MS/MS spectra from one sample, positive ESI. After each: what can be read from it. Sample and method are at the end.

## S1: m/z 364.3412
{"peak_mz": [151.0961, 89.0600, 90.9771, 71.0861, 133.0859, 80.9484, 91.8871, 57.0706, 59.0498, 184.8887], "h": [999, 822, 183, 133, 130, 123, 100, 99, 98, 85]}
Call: [M+NH4]+ of C20H42O4; a weak lead is 2-[2-(2-tetradecoxyethoxy)ethoxy]ethanol, CCCCCCCCCCCCCCOCCOCCOCCO or something close to it. Likely class: Organooxygen compounds. A better scan would help confirm this. tR 6.7 min.
Candidates for C20H42O4 [M+NH4]+, with the chance of each: 2-[2-(2-tetradecoxyethoxy)ethoxy]ethanol, CCCCCCCCCCCCCCOCCOCCOCCO, p=56%; something else, p=44%
Peaks: 57.0706: C4H9+; 59.0498: C3H7O+; 71.0861: C5H11+; 151.0961: C6H15O4+

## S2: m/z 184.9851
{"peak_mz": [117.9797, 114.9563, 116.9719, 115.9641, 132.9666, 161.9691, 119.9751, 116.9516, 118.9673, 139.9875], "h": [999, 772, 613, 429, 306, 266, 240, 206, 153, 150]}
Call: Likely inorganic or metal-containing ion. A better scan would help confirm this. tR 6.7 min.

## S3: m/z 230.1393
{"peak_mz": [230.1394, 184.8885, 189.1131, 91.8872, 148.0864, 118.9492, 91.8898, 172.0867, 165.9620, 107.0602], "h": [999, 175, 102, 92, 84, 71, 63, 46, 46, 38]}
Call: Ion formula C12H16N5+; adduct and structure open. A better scan would help confirm this. tR 6.7 min.

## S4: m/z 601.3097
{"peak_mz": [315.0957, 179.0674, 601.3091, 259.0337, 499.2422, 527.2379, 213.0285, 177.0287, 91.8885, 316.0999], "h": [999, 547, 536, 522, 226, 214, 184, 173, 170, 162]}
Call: Ion formula probably C28H51NaO10P+. A better scan would help confirm this. tR 6.7 min.
Peaks: 177.0287: C4H11NaO4P+; 179.0674: C8H12NaO3+; 213.0285: C7H11NaO4P+; 259.0337: C8H13NaO6P+; 499.2422: C23H41NaO8P+; 527.2379: C24H41NaO9P+; 601.3091: C28H51NaO10P+ precursor

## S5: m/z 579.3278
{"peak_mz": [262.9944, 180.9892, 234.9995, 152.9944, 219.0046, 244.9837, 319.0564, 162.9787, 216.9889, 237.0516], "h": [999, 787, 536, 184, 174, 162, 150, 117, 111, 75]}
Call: Ion formula probably C28H52O10P+. tR 6.7 min.
Peaks: 152.9944: C3H6O5P+; 162.9787: C4H4O5P+; 180.9892: C4H6O6P+; 216.9889: C7H6O6P+; 219.0046: C7H8O6P+; 234.9995: C7H8O7P+; 237.0516: C8H14O6P+; 244.9837: C8H6O7P+; 262.9944: C8H8O8P+

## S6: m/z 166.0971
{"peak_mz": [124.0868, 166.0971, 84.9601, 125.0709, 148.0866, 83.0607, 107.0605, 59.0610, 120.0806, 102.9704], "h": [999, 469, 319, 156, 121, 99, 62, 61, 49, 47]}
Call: Ion C8H12N3O+, likely [M+H]+ of C8H11N3O; structure open. tR 6.7 min.
Candidates for C8H11N3O [M+H]+, with the chance of each: N-(2,4-diaminophenyl)acetamide, CC(=O)Nc1ccc(N)cc1N, p=8%; CC(=O)Nc1cnc(C)nc1C (in silico), p=5%; N-(2,5-dimethylpyrimidin-4-yl)acetamide, CC(=O)Nc1nc(C)ncc1C (in silico), p=3%; something else, p=84%
Peaks: 59.0610: C2H7N2+; 83.0607: C4H7N2+; 107.0605: C6H7N2+; 124.0868: C6H10N3+; 125.0709: C6H9N2O+; 148.0866: C8H10N3+; 166.0971: C8H12N3O+ precursor

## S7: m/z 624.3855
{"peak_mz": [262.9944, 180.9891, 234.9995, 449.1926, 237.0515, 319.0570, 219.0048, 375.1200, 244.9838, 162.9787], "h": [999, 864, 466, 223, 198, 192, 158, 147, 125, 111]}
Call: Ion formula probably C30H59NO10P+. tR 6.7 min.
Peaks: 162.9787: C4H4O5P+; 180.9891: C4H6O6P+; 219.0048: C7H8O6P+; 234.9995: C7H8O7P+; 237.0515: C8H14O6P+; 244.9838: C8H6O7P+; 262.9944: C8H8O8P+; 319.0570: C12H16O8P+

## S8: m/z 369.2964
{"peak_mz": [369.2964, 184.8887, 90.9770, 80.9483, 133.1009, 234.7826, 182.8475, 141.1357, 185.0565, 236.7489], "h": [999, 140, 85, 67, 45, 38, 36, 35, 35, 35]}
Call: Ion formula C20H42NaO4+; adduct and structure open. This ion alone may not settle the call. tR 6.7 min.

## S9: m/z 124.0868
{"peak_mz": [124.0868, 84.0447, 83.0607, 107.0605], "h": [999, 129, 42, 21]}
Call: Ion formula C6H10N3+; adduct and structure open. tR 6.8 min.

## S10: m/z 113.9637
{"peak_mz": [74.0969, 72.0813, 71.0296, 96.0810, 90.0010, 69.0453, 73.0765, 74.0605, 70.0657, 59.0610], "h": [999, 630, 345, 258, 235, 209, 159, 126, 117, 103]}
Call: No annotation. tR 6.8 min.

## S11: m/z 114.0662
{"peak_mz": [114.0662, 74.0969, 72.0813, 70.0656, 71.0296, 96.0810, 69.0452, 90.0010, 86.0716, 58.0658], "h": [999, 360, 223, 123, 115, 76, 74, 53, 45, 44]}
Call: Ion formula probably C4H8N3O+. The call may need more than this one scan. tR 6.8 min.

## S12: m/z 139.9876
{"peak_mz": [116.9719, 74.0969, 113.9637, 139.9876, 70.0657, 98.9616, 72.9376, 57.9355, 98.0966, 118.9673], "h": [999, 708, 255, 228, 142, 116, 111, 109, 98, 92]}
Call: Likely inorganic or metal-containing ion. tR 6.9 min.

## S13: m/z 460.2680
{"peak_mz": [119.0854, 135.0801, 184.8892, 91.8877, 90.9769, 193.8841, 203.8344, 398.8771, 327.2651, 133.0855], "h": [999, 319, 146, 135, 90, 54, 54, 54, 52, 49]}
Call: Small ions: 135.0801 C9H11O+, 119.0854 C9H11+. Formula candidates: C26H38NO6+ (score 0.25, explains 39%). tR 6.9 min.

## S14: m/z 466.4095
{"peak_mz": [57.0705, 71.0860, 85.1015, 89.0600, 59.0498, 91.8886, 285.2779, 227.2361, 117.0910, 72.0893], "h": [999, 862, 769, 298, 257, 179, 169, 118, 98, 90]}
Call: [M+NH4]+ of C25H52O6; a weak lead is CCCCCCCCCCCCOCC(C)OCC(C)OCC(C)OCCOCCO or something close to it. Likely class: Organooxygen compounds. tR 6.9 min.
Candidates for C25H52O6 [M+NH4]+, with the chance of each: CCCCCCCCCCCCOCC(C)OCC(C)OCC(C)OCCOCCO, p=66%; CCCCCCCCCCOC(C)COC(C)COC(C)COC(C)COC(C)CO, p=3%; something else, p=31%
Peaks: 57.0705: C4H9+; 59.0498: C3H7O+; 71.0860: C5H11+; 85.1015: C6H13+; 117.0910: C6H13O2+; 227.2361: C15H31O+

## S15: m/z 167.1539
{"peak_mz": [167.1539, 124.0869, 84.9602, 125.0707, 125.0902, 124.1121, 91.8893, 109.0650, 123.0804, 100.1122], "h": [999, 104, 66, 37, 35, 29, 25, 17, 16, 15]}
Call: Ion formula probably C10H19N2+. A better scan would help confirm this. tR 6.9 min.

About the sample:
Source: Homo sapiens
Mass spectrometer: Q Exactive
Study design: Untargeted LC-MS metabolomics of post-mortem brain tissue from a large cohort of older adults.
Material: brain tissue
Study: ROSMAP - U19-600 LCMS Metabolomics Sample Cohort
Keywords: brain
Repository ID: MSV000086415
